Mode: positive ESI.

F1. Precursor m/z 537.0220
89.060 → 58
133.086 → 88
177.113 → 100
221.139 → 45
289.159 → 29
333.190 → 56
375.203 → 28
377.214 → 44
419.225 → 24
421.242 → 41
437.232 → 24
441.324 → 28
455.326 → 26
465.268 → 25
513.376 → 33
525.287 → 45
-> By mass alone: 133.086 C6H13O3+, 89.060 C4H9O2+. No confident formula. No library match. Eluted at 478 s.

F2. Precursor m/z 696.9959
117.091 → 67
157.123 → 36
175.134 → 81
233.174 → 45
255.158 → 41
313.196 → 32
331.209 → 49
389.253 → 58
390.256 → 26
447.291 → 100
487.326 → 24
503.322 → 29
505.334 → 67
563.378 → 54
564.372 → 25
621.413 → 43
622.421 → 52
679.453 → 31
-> By mass alone: 157.123 C9H17O2+. No confident formula. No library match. Eluted at 473 s.

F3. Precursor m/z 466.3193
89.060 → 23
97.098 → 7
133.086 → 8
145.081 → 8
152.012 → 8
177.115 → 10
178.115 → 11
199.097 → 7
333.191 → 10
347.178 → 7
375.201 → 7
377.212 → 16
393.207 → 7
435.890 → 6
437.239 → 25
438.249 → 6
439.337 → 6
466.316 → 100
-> Best ion formula, uncertain: C26H44NO6+. The call may need more than this one scan. Eluted at 496 s.

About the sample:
Sample origin: Homo sapiens
MS platform: maXis
Preparation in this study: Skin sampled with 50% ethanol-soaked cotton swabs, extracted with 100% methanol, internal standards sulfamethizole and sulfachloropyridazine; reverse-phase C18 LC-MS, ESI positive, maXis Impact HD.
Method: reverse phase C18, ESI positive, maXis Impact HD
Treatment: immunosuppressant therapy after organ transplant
Time: clinic visit
Material: axilla skin swab
Extract: methanol 100%
Side: Right
Clinical group: transplant recipients, chronic illness
Project: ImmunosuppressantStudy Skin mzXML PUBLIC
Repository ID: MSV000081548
